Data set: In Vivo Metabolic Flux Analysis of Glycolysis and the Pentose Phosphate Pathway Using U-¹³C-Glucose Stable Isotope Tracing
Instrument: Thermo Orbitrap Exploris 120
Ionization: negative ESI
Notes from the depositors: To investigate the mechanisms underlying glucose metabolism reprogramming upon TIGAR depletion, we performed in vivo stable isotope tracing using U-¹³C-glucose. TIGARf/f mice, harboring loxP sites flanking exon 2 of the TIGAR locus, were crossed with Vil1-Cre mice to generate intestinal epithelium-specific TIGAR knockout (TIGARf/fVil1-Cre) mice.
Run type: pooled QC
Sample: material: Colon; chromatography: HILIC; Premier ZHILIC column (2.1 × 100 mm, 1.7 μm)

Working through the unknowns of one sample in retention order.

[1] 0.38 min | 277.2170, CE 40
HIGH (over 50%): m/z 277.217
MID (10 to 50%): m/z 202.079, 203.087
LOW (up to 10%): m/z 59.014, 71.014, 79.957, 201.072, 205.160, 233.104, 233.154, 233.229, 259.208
Likely formula C18H30O2 ([M-H]-, ion C18H29O2-).

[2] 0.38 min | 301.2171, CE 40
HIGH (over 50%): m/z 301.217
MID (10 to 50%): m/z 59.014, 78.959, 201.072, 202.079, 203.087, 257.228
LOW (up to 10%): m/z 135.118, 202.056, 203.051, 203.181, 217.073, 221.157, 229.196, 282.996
The ion is C20H29O2-.

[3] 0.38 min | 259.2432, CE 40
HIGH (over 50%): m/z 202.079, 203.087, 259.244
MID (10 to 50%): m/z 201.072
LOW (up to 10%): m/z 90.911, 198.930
Best ion formula, uncertain: C19H31-. This ion alone may not settle the call. Much of the strong signal is not assigned to this ion.

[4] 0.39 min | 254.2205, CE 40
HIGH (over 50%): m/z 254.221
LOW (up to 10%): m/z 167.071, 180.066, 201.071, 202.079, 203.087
The ion is C16H29O2-. The selected precursor is its M+1 isotope peak.

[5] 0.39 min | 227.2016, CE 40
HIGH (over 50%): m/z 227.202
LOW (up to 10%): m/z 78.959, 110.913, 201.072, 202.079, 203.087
The ion is C14H27O2-.

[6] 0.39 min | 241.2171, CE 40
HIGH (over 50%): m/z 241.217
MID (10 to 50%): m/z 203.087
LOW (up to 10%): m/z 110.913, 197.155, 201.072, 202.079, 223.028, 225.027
The ion is C15H29O2-.

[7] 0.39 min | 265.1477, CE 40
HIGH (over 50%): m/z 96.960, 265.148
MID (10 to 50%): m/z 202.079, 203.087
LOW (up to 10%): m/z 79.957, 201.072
[M-H]- of C12H26O4S; probably Dodecyl sulfate, CCCCCCCCCCCCOS(=O)(=O)O or a near isomer. Likely class: Organic sulfuric acids and derivatives. Confidence 0.84.
Fragment ions: 265.148 C12H25O4S- precursor; 96.960 HO4S-
Chance of each structure for C12H26O4S [M-H]-: Dodecyl sulfate, CCCCCCCCCCCCOS(=O)(=O)O, p=0.84; none of these, p=0.16

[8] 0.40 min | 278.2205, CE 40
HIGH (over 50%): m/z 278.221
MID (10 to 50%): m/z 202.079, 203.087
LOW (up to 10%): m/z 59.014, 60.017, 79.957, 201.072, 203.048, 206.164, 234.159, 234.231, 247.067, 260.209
The ion is C18H29O2-. The selected precursor is its M+1 isotope peak.

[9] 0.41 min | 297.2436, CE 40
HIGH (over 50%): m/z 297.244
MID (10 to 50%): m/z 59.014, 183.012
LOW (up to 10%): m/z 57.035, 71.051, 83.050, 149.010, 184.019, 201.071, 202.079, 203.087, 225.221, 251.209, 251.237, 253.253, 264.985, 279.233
The ion is C18H33O3-.

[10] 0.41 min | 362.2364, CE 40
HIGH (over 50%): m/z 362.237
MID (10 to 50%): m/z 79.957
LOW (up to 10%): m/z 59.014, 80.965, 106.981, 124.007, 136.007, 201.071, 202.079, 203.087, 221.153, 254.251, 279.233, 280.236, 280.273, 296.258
Tentatively Tau-C16:0, CCCCCCCCCCCCCCCC(=O)NCCS(=O)(=O)O or a related isomer (C18H37NO4S, [M-H]-). Likely class: Fatty Acyls. Confidence 0.63.
Fragment ions: 362.237 C18H36NO4S- precursor; 124.007 C2H6NO3S-; 106.981 C2H3O3S-; 80.965 HO3S-; 59.014 C2H3O2-
Chance of each structure for C18H37NO4S [M-H]-: Tau-C16:0, CCCCCCCCCCCCCCCC(=O)NCCS(=O)(=O)O, p=0.63; none of these, p=0.37

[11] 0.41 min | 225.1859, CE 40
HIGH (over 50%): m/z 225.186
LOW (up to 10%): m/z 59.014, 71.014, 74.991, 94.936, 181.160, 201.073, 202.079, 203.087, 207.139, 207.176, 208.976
Likely formula C14H26O2 ([M-H]-, ion C14H25O2-).

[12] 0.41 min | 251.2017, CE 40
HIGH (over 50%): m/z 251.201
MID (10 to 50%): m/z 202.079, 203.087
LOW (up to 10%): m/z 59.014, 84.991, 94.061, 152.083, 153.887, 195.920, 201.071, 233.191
Best ion formula, uncertain: C16H27O2-. May be an in-source fragment.

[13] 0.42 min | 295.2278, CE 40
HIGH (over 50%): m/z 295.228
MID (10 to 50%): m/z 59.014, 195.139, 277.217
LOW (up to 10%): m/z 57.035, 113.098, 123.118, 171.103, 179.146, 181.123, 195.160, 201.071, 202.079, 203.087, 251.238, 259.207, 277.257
Likely formula C18H32O3 ([M-H]-, ion C18H31O3-). Likely class: Fatty Acyls. Confidence 0.97.
Fragment ions: 295.228 C18H31O3- precursor; 277.217 C18H29O2- loss of H2O; 195.139 C12H19O2-; 171.103 C9H15O3-; 123.118 C9H15-; 113.098 C7H13O-; 59.014 C2H3O2-; 57.035 C3H5O-

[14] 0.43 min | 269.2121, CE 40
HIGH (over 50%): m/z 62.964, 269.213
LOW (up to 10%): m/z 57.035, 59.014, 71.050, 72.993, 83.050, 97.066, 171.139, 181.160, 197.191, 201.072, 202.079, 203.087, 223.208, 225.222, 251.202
Likely formula C16H30O3 ([M-H]-, ion C16H29O3-).

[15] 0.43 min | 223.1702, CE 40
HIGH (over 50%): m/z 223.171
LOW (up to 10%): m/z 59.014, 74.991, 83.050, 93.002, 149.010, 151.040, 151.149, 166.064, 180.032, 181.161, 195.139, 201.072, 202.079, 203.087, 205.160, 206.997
Best ion formula, uncertain: C14H23O2-.

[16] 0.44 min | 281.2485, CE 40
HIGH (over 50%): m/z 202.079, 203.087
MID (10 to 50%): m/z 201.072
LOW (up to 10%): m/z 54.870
The ion is C18H33O2-. May be an in-source fragment. Much of the strong signal is not assigned to this ion.

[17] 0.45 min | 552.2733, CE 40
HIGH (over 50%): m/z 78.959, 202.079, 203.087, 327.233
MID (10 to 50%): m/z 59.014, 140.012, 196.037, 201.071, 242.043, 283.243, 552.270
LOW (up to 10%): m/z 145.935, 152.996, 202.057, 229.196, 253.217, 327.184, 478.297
Tentative formulas, best first: C28H43NO8P- (96% of fragment height). Top candidate: [M-H]- of C28H44NO8P. If C28H43NO8P-: fragment formulas: 327.233 C22H31O2-, 283.243 C21H31-, 253.217 C16H29O2-, 242.043 C6H13NO7P-, 229.196 C17H25-, 196.037 C5H11NO5P-, 140.012 C2H7NO4P-, 78.959 O3P-, 59.014 C2H3O2-. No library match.

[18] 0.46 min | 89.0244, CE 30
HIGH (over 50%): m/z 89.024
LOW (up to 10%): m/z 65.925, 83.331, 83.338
The ion is C3H5O3-. This scan alone may not settle the call.

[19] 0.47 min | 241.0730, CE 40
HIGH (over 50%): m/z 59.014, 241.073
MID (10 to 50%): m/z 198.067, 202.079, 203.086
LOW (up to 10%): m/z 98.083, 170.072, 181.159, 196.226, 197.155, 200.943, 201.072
Likely lumichrome, Cc1cc2nc3[nH]c(=O)[nH]c(=O)c3nc2cc1C (C12H10N4O2, [M-H]-). Confidence 0.87.
Fragment ions: 241.073 C12H9N4O2- precursor; 198.067 C11H8N3O- loss of HNCO; 59.014 C2H3O2-
Chance of each structure for C12H10N4O2 [M-H]-: lumichrome, Cc1cc2nc3[nH]c(=O)[nH]c(=O)c3nc2cc1C, p=0.87; 8-benzyl-3,7-dihydropurine-2,6-dione, O=c1[nH]c(=O)c2[nH]c(Cc3ccccc3)nc2[nH]1, p=0.03; none of these, p=0.10

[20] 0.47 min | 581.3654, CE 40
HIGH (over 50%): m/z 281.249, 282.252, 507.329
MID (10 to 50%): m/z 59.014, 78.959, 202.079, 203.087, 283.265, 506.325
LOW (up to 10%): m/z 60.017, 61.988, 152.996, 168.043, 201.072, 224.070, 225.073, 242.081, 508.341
The ion is C28H55NO9P-. The selected precursor is its M+1 isotope peak.

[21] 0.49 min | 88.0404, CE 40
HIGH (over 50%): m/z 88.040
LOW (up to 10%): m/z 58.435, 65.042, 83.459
Best ion formula, uncertain: C3H6NO2-. This scan alone may not settle the call.

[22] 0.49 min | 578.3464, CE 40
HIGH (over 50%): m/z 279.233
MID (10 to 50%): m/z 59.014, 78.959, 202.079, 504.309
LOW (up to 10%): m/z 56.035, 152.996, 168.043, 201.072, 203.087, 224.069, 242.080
Probably LPC 18:2, C26H50NO7P, as [M+CH3COO]-. Confidence 0.87.
Fragment ions: 504.309 C25H47NO7P- loss of C3H6O2; 279.233 C18H31O2-; 224.069 C7H15NO5P-; 78.959 O3P-; 59.014 C2H3O2-

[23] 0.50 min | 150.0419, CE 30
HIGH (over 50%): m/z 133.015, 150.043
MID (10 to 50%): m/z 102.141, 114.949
Likely formula C5H5N5O ([M-H]-, ion C5H4N5O-). Confidence 0.87.
Chance of each structure for C5H5N5O [M-H]-: guanine, Nc1nc(O)c2[nH]cnc2n1, p=0.34; 8-Oxo-adenine, Nc1ncnc2nc(O)[nH]c12, p=0.07; 2-amino-1,4-dihydropurin-6-one, NC1=NC2N=CN=C2C(=O)N1, p=0.04; none of these, p=0.55

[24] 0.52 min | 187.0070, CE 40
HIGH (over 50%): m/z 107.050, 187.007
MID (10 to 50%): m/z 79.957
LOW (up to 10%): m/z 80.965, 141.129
Likely p-Cresol sulfate, Cc1ccc(OS(=O)(=O)O)cc1 (C7H8O4S, [M-H]-). Likely class: Organic sulfuric acids and derivatives. Confidence 0.74.
Fragment ions: 187.007 C7H7O4S- precursor; 107.050 C7H7O- (*Oc1ccc(C)cc1); 80.965 HO3S-
Chance of each structure for C7H8O4S [M-H]-: p-Cresol sulfate, Cc1ccc(OS(=O)(=O)O)cc1, p=0.74; o-cresol sulfate, Cc1ccccc1OS(=O)(=O)O, p=0.05; none of these, p=0.21

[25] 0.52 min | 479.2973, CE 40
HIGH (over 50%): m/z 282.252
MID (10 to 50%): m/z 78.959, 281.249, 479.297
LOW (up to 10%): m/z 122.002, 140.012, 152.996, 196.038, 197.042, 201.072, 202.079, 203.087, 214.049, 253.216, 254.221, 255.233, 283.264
The ion is C23H45NO7P-. The selected precursor is its M+1 isotope peak.
